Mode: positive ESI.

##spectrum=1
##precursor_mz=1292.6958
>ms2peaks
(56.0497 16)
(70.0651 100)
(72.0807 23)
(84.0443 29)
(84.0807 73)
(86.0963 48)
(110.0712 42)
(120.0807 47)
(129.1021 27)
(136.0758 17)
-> Fragments with one fitting formula: 136.0758 C8H10NO+, 129.1021 C6H13N2O+, 120.0807 C8H10N+, 110.0712 C5H8N3+, 86.0963 C5H12N+, 84.0807 C5H10N+, 84.0443 C4H6NO+, 72.0807 C4H10N+, 70.0651 C4H8N+, 56.0497 C3H6N+. Possible markers: 136.0758 (tyrosine immonium), 120.0807 (phenylalanine immonium), 110.0712 (histidine immonium). Observed at 5.4 min.

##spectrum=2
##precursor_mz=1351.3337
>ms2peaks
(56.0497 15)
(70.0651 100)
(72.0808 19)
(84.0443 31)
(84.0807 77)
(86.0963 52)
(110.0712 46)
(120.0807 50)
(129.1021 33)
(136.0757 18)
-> Fragments with one fitting formula: 136.0757 C8H10NO+, 129.1021 C6H13N2O+, 120.0807 C8H10N+, 110.0712 C5H8N3+, 86.0963 C5H12N+, 84.0807 C5H10N+, 84.0443 C4H6NO+, 72.0808 C4H10N+, 70.0651 C4H8N+, 56.0497 C3H6N+. Possible markers: 136.0757 (tyrosine immonium), 120.0807 (phenylalanine immonium), 110.0712 (histidine immonium). Observed at 5.4 min.

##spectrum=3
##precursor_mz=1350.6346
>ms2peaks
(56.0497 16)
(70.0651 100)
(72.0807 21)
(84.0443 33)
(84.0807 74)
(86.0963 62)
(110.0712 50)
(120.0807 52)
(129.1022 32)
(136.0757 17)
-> Fragments with one fitting formula: 136.0757 C8H10NO+, 129.1022 C6H13N2O+, 120.0807 C8H10N+, 110.0712 C5H8N3+, 86.0963 C5H12N+, 84.0807 C5H10N+, 84.0443 C4H6NO+, 72.0807 C4H10N+, 70.0651 C4H8N+, 56.0497 C3H6N+. Possible markers: 136.0757 (tyrosine immonium), 120.0807 (phenylalanine immonium), 110.0712 (histidine immonium). Observed at 5.4 min.

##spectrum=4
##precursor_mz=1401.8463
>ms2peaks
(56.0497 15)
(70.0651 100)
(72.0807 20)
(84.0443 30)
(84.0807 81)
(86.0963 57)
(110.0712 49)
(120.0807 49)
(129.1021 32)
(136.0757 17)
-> Fragments with one fitting formula: 136.0757 C8H10NO+, 129.1021 C6H13N2O+, 120.0807 C8H10N+, 110.0712 C5H8N3+, 86.0963 C5H12N+, 84.0807 C5H10N+, 84.0443 C4H6NO+, 72.0807 C4H10N+, 70.0651 C4H8N+, 56.0497 C3H6N+. Possible markers: 136.0757 (tyrosine immonium), 120.0807 (phenylalanine immonium), 110.0712 (histidine immonium). Observed at 5.4 min.

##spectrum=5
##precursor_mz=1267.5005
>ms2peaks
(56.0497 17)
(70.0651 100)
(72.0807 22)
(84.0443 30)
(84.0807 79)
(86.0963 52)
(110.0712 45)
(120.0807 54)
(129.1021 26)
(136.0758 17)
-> Fragments with one fitting formula: 136.0758 C8H10NO+, 129.1021 C6H13N2O+, 120.0807 C8H10N+, 110.0712 C5H8N3+, 86.0963 C5H12N+, 84.0807 C5H10N+, 84.0443 C4H6NO+, 72.0807 C4H10N+, 70.0651 C4H8N+, 56.0497 C3H6N+. Possible markers: 136.0758 (tyrosine immonium), 120.0807 (phenylalanine immonium), 110.0712 (histidine immonium). Observed at 5.4 min.

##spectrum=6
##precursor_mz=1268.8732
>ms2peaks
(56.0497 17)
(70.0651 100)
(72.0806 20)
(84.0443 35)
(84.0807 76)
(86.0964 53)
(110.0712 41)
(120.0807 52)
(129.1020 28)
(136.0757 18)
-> Fragments with one fitting formula: 136.0757 C8H10NO+, 129.1020 C6H13N2O+, 120.0807 C8H10N+, 110.0712 C5H8N3+, 86.0964 C5H12N+, 84.0807 C5H10N+, 84.0443 C4H6NO+, 72.0806 C4H10N+, 70.0651 C4H8N+, 56.0497 C3H6N+. Possible markers: 136.0757 (tyrosine immonium), 120.0807 (phenylalanine immonium), 110.0712 (histidine immonium). Observed at 5.4 min.

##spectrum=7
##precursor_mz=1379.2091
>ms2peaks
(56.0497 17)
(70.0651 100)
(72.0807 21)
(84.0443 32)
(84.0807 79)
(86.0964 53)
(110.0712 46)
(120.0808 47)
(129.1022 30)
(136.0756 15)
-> Fragments with one fitting formula: 136.0756 C8H10NO+, 129.1022 C6H13N2O+, 120.0808 C8H10N+, 110.0712 C5H8N3+, 86.0964 C5H12N+, 84.0807 C5H10N+, 84.0443 C4H6NO+, 72.0807 C4H10N+, 70.0651 C4H8N+, 56.0497 C3H6N+. Possible markers: 120.0808 (phenylalanine immonium), 110.0712 (histidine immonium), 86.0964 (leucine or isoleucine immonium). Observed at 5.4 min.

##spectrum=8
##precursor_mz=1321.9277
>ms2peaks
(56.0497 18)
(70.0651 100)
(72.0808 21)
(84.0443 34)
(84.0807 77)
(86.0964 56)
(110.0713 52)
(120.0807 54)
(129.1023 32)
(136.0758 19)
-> Fragments with one fitting formula: 136.0758 C8H10NO+, 129.1023 C6H13N2O+, 120.0807 C8H10N+, 110.0713 C5H8N3+, 86.0964 C5H12N+, 84.0807 C5H10N+, 84.0443 C4H6NO+, 72.0808 C4H10N+, 70.0651 C4H8N+, 56.0497 C3H6N+. Possible markers: 136.0758 (tyrosine immonium), 120.0807 (phenylalanine immonium), 110.0713 (histidine immonium). Observed at 5.4 min.

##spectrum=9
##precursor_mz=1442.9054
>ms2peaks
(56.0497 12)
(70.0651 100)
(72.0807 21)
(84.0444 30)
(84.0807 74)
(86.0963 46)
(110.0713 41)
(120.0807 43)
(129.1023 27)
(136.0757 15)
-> Fragments with one fitting formula: 136.0757 C8H10NO+, 129.1023 C6H13N2O+, 120.0807 C8H10N+, 110.0713 C5H8N3+, 86.0963 C5H12N+, 84.0807 C5H10N+, 84.0444 C4H6NO+, 72.0807 C4H10N+, 70.0651 C4H8N+, 56.0497 C3H6N+. Possible markers: 120.0807 (phenylalanine immonium), 110.0713 (histidine immonium), 86.0963 (leucine or isoleucine immonium). Observed at 5.4 min.

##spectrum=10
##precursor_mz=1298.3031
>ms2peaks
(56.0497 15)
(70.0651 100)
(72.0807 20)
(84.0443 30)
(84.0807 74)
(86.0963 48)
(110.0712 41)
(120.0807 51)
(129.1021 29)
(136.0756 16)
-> Fragments with one fitting formula: 136.0756 C8H10NO+, 129.1021 C6H13N2O+, 120.0807 C8H10N+, 110.0712 C5H8N3+, 86.0963 C5H12N+, 84.0807 C5H10N+, 84.0443 C4H6NO+, 72.0807 C4H10N+, 70.0651 C4H8N+, 56.0497 C3H6N+. Possible markers: 136.0756 (tyrosine immonium), 120.0807 (phenylalanine immonium), 110.0712 (histidine immonium). Observed at 5.4 min.

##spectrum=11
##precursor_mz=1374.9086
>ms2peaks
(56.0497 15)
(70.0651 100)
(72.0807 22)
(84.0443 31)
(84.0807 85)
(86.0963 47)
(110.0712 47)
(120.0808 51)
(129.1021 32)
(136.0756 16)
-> Fragments with one fitting formula: 136.0756 C8H10NO+, 129.1021 C6H13N2O+, 120.0808 C8H10N+, 110.0712 C5H8N3+, 86.0963 C5H12N+, 84.0807 C5H10N+, 84.0443 C4H6NO+, 72.0807 C4H10N+, 70.0651 C4H8N+, 56.0497 C3H6N+. Possible markers: 136.0756 (tyrosine immonium), 120.0808 (phenylalanine immonium), 110.0712 (histidine immonium). Observed at 5.4 min.

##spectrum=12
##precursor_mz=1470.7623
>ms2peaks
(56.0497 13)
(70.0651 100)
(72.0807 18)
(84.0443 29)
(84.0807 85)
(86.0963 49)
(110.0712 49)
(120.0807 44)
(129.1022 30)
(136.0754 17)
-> Fragments with one fitting formula: 136.0754 C8H10NO+, 129.1022 C6H13N2O+, 120.0807 C8H10N+, 110.0712 C5H8N3+, 86.0963 C5H12N+, 84.0807 C5H10N+, 84.0443 C4H6NO+, 72.0807 C4H10N+, 70.0651 C4H8N+, 56.0497 C3H6N+. Possible markers: 136.0754 (tyrosine immonium), 120.0807 (phenylalanine immonium), 110.0712 (histidine immonium). Observed at 5.4 min.

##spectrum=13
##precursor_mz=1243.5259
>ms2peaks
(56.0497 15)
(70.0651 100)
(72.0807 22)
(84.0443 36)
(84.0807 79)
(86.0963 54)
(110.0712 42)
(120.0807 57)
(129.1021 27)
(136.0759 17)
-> Fragments with one fitting formula: 136.0759 C8H10NO+, 129.1021 C6H13N2O+, 120.0807 C8H10N+, 110.0712 C5H8N3+, 86.0963 C5H12N+, 84.0807 C5H10N+, 84.0443 C4H6NO+, 72.0807 C4H10N+, 70.0651 C4H8N+, 56.0497 C3H6N+. Possible markers: 136.0759 (tyrosine immonium), 120.0807 (phenylalanine immonium), 110.0712 (histidine immonium). Observed at 5.4 min.

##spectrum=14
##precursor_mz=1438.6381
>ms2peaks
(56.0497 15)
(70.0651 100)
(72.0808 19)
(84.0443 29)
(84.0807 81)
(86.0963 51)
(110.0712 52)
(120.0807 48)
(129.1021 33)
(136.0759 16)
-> Fragments with one fitting formula: 136.0759 C8H10NO+, 129.1021 C6H13N2O+, 120.0807 C8H10N+, 110.0712 C5H8N3+, 86.0963 C5H12N+, 84.0807 C5H10N+, 84.0443 C4H6NO+, 72.0808 C4H10N+, 70.0651 C4H8N+, 56.0497 C3H6N+. Possible markers: 136.0759 (tyrosine immonium), 120.0807 (phenylalanine immonium), 110.0712 (histidine immonium). Observed at 5.4 min.

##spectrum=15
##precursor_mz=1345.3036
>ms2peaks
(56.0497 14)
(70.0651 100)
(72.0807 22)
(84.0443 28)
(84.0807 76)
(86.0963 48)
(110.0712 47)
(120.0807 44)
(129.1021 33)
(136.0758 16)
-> Fragments with one fitting formula: 136.0758 C8H10NO+, 129.1021 C6H13N2O+, 120.0807 C8H10N+, 110.0712 C5H8N3+, 86.0963 C5H12N+, 84.0807 C5H10N+, 84.0443 C4H6NO+, 72.0807 C4H10N+, 70.0651 C4H8N+, 56.0497 C3H6N+. Possible markers: 136.0758 (tyrosine immonium), 120.0807 (phenylalanine immonium), 110.0712 (histidine immonium). Observed at 5.5 min.

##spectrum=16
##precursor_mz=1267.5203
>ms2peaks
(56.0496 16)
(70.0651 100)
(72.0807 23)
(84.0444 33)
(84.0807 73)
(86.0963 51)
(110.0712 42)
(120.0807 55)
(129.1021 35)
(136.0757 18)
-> Fragments with one fitting formula: 136.0757 C8H10NO+, 129.1021 C6H13N2O+, 120.0807 C8H10N+, 110.0712 C5H8N3+, 86.0963 C5H12N+, 84.0807 C5H10N+, 84.0444 C4H6NO+, 72.0807 C4H10N+, 70.0651 C4H8N+, 56.0496 C3H6N+. Possible markers: 136.0757 (tyrosine immonium), 120.0807 (phenylalanine immonium), 110.0712 (histidine immonium). Observed at 5.5 min.

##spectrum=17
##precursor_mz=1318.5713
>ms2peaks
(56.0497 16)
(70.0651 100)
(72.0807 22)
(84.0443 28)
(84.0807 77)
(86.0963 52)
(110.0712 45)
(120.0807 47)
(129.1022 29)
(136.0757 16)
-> Fragments with one fitting formula: 136.0757 C8H10NO+, 129.1022 C6H13N2O+, 120.0807 C8H10N+, 110.0712 C5H8N3+, 86.0963 C5H12N+, 84.0807 C5H10N+, 84.0443 C4H6NO+, 72.0807 C4H10N+, 70.0651 C4H8N+, 56.0497 C3H6N+. Possible markers: 136.0757 (tyrosine immonium), 120.0807 (phenylalanine immonium), 110.0712 (histidine immonium). Observed at 5.5 min.

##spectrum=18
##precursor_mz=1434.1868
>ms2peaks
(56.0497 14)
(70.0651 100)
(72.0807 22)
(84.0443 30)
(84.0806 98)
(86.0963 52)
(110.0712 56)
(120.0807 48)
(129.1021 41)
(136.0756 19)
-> Fragments with one fitting formula: 136.0756 C8H10NO+, 129.1021 C6H13N2O+, 120.0807 C8H10N+, 110.0712 C5H8N3+, 86.0963 C5H12N+, 84.0806 C5H10N+, 84.0443 C4H6NO+, 72.0807 C4H10N+, 70.0651 C4H8N+, 56.0497 C3H6N+. Possible markers: 136.0756 (tyrosine immonium), 120.0807 (phenylalanine immonium), 110.0712 (histidine immonium). Observed at 5.5 min.

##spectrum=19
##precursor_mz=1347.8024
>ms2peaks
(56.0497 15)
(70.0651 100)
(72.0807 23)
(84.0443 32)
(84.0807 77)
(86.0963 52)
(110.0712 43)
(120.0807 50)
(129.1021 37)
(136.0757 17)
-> Fragments with one fitting formula: 136.0757 C8H10NO+, 129.1021 C6H13N2O+, 120.0807 C8H10N+, 110.0712 C5H8N3+, 86.0963 C5H12N+, 84.0807 C5H10N+, 84.0443 C4H6NO+, 72.0807 C4H10N+, 70.0651 C4H8N+, 56.0497 C3H6N+. Possible markers: 136.0757 (tyrosine immonium), 120.0807 (phenylalanine immonium), 110.0712 (histidine immonium). Observed at 5.5 min.

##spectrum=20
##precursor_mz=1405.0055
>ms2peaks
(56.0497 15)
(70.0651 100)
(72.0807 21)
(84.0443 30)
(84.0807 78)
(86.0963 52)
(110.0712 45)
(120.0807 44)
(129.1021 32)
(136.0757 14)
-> Fragments with one fitting formula: 136.0757 C8H10NO+, 129.1021 C6H13N2O+, 120.0807 C8H10N+, 110.0712 C5H8N3+, 86.0963 C5H12N+, 84.0807 C5H10N+, 84.0443 C4H6NO+, 72.0807 C4H10N+, 70.0651 C4H8N+, 56.0497 C3H6N+. Possible markers: 120.0807 (phenylalanine immonium), 110.0712 (histidine immonium), 86.0963 (leucine or isoleucine immonium). Observed at 5.5 min.

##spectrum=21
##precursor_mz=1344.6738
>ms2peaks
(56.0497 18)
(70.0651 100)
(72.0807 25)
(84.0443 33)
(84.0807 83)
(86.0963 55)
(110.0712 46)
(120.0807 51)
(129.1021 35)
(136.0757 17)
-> Fragments with one fitting formula: 136.0757 C8H10NO+, 129.1021 C6H13N2O+, 120.0807 C8H10N+, 110.0712 C5H8N3+, 86.0963 C5H12N+, 84.0807 C5H10N+, 84.0443 C4H6NO+, 72.0807 C4H10N+, 70.0651 C4H8N+, 56.0497 C3H6N+. Possible markers: 136.0757 (tyrosine immonium), 120.0807 (phenylalanine immonium), 110.0712 (histidine immonium). Observed at 5.6 min.

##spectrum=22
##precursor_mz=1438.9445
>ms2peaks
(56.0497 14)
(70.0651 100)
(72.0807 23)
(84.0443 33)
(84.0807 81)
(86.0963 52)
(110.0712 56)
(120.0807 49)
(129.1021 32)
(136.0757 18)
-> Fragments with one fitting formula: 136.0757 C8H10NO+, 129.1021 C6H13N2O+, 120.0807 C8H10N+, 110.0712 C5H8N3+, 86.0963 C5H12N+, 84.0807 C5H10N+, 84.0443 C4H6NO+, 72.0807 C4H10N+, 70.0651 C4H8N+, 56.0497 C3H6N+. Possible markers: 136.0757 (tyrosine immonium), 120.0807 (phenylalanine immonium), 110.0712 (histidine immonium). Observed at 5.6 min.

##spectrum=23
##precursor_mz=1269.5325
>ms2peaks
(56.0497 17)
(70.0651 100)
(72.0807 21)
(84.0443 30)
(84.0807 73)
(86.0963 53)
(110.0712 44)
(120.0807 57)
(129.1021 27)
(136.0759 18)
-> Fragments with one fitting formula: 136.0759 C8H10NO+, 129.1021 C6H13N2O+, 120.0807 C8H10N+, 110.0712 C5H8N3+, 86.0963 C5H12N+, 84.0807 C5H10N+, 84.0443 C4H6NO+, 72.0807 C4H10N+, 70.0651 C4H8N+, 56.0497 C3H6N+. Possible markers: 136.0759 (tyrosine immonium), 120.0807 (phenylalanine immonium), 110.0712 (histidine immonium). Observed at 5.6 min.

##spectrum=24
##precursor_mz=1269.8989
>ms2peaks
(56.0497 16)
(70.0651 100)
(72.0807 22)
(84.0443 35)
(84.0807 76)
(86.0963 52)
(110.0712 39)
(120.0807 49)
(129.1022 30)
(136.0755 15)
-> Fragments with one fitting formula: 136.0755 C8H10NO+, 129.1022 C6H13N2O+, 120.0807 C8H10N+, 110.0712 C5H8N3+, 86.0963 C5H12N+, 84.0807 C5H10N+, 84.0443 C4H6NO+, 72.0807 C4H10N+, 70.0651 C4H8N+, 56.0497 C3H6N+. Possible markers: 120.0807 (phenylalanine immonium), 110.0712 (histidine immonium), 86.0963 (leucine or isoleucine immonium). Observed at 5.6 min.

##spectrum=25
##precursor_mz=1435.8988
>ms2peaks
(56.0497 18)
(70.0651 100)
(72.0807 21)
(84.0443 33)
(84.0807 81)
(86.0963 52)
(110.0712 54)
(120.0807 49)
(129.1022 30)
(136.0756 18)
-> Fragments with one fitting formula: 136.0756 C8H10NO+, 129.1022 C6H13N2O+, 120.0807 C8H10N+, 110.0712 C5H8N3+, 86.0963 C5H12N+, 84.0807 C5H10N+, 84.0443 C4H6NO+, 72.0807 C4H10N+, 70.0651 C4H8N+, 56.0497 C3H6N+. Possible markers: 136.0756 (tyrosine immonium), 120.0807 (phenylalanine immonium), 110.0712 (histidine immonium). Observed at 5.6 min.

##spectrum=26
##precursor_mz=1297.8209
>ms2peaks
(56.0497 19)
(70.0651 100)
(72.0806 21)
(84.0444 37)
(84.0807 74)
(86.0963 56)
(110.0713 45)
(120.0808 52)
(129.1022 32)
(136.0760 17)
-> Fragments with one fitting formula: 136.0760 C8H10NO+, 129.1022 C6H13N2O+, 120.0808 C8H10N+, 110.0713 C5H8N3+, 86.0963 C5H12N+, 84.0807 C5H10N+, 84.0444 C4H6NO+, 72.0806 C4H10N+, 70.0651 C4H8N+, 56.0497 C3H6N+. Possible markers: 136.0760 (tyrosine immonium), 120.0808 (phenylalanine immonium), 110.0713 (histidine immonium). Observed at 5.6 min.

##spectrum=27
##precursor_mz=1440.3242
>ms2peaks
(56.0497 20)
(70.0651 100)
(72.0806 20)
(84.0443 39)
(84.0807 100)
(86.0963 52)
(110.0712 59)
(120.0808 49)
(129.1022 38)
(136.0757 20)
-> Fragments with one fitting formula: 136.0757 C8H10NO+, 129.1022 C6H13N2O+, 120.0808 C8H10N+, 110.0712 C5H8N3+, 86.0963 C5H12N+, 84.0807 C5H10N+, 84.0443 C4H6NO+, 72.0806 C4H10N+, 70.0651 C4H8N+, 56.0497 C3H6N+. Possible markers: 136.0757 (tyrosine immonium), 120.0808 (phenylalanine immonium), 110.0712 (histidine immonium). Observed at 5.6 min.

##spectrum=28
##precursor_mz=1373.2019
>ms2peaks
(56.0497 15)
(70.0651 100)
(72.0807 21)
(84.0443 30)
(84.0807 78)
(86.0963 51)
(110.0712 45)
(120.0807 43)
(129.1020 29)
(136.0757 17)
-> Fragments with one fitting formula: 136.0757 C8H10NO+, 129.1020 C6H13N2O+, 120.0807 C8H10N+, 110.0712 C5H8N3+, 86.0963 C5H12N+, 84.0807 C5H10N+, 84.0443 C4H6NO+, 72.0807 C4H10N+, 70.0651 C4H8N+, 56.0497 C3H6N+. Possible markers: 136.0757 (tyrosine immonium), 120.0807 (phenylalanine immonium), 110.0712 (histidine immonium). Observed at 5.6 min.

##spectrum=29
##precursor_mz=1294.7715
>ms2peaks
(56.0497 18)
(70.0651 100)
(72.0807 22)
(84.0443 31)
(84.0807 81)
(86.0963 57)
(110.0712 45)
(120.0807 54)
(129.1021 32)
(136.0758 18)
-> Fragments with one fitting formula: 136.0758 C8H10NO+, 129.1021 C6H13N2O+, 120.0807 C8H10N+, 110.0712 C5H8N3+, 86.0963 C5H12N+, 84.0807 C5H10N+, 84.0443 C4H6NO+, 72.0807 C4H10N+, 70.0651 C4H8N+, 56.0497 C3H6N+. Possible markers: 136.0758 (tyrosine immonium), 120.0807 (phenylalanine immonium), 110.0712 (histidine immonium). Observed at 5.7 min.

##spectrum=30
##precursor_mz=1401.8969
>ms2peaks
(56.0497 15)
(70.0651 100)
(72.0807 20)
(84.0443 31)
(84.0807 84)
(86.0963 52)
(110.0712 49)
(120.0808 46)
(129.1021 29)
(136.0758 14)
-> Fragments with one fitting formula: 136.0758 C8H10NO+, 129.1021 C6H13N2O+, 120.0808 C8H10N+, 110.0712 C5H8N3+, 86.0963 C5H12N+, 84.0807 C5H10N+, 84.0443 C4H6NO+, 72.0807 C4H10N+, 70.0651 C4H8N+, 56.0497 C3H6N+. Possible markers: 120.0808 (phenylalanine immonium), 110.0712 (histidine immonium), 86.0963 (leucine or isoleucine immonium). Observed at 5.7 min.

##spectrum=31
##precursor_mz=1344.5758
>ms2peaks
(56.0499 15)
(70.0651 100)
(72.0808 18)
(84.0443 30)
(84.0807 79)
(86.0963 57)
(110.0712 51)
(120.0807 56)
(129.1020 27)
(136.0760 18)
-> Fragments with one fitting formula: 136.0760 C8H10NO+, 129.1020 C6H13N2O+, 120.0807 C8H10N+, 110.0712 C5H8N3+, 86.0963 C5H12N+, 84.0807 C5H10N+, 84.0443 C4H6NO+, 72.0808 C4H10N+, 70.0651 C4H8N+, 56.0499 C3H6N+. Possible markers: 136.0760 (tyrosine immonium), 120.0807 (phenylalanine immonium), 110.0712 (histidine immonium). Observed at 5.7 min.

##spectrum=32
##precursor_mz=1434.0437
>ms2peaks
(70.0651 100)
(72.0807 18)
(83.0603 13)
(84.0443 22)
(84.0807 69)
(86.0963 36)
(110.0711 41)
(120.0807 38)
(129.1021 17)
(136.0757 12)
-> Fragments with one fitting formula: 136.0757 C8H10NO+, 129.1021 C6H13N2O+, 120.0807 C8H10N+, 110.0711 C5H8N3+, 86.0963 C5H12N+, 84.0807 C5H10N+, 84.0443 C4H6NO+, 83.0603 C4H7N2+, 72.0807 C4H10N+, 70.0651 C4H8N+. Possible markers: 120.0807 (phenylalanine immonium), 110.0711 (histidine immonium), 86.0963 (leucine or isoleucine immonium). Observed at 5.7 min.

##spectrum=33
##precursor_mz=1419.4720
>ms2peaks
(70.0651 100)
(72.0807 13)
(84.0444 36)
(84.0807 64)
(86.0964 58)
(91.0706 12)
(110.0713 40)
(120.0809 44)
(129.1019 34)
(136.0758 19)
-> Fragments with one fitting formula: 136.0758 C8H10NO+, 129.1019 C6H13N2O+, 120.0809 C8H10N+, 110.0713 C5H8N3+, 86.0964 C5H12N+, 84.0807 C5H10N+, 84.0444 C4H6NO+, 72.0807 C4H10N+, 70.0651 C4H8N+. Possible markers: 136.0758 (tyrosine immonium), 120.0809 (phenylalanine immonium), 110.0713 (histidine immonium). Observed at 5.7 min.

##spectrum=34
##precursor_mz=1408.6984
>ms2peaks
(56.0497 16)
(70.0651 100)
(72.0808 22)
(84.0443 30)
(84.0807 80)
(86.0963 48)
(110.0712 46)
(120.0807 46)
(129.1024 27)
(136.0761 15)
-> Fragments with one fitting formula: 136.0761 C8H10NO+, 129.1024 C6H13N2O+, 120.0807 C8H10N+, 110.0712 C5H8N3+, 86.0963 C5H12N+, 84.0807 C5H10N+, 84.0443 C4H6NO+, 72.0808 C4H10N+, 70.0651 C4H8N+, 56.0497 C3H6N+. Possible markers: 136.0761 (tyrosine immonium), 120.0807 (phenylalanine immonium), 110.0712 (histidine immonium). Observed at 5.7 min.

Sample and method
Organism or sample type: Mus musculus
Acquired on: Q Exactive
Run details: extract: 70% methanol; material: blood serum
Data set: BAAT knockout mouse metabolome
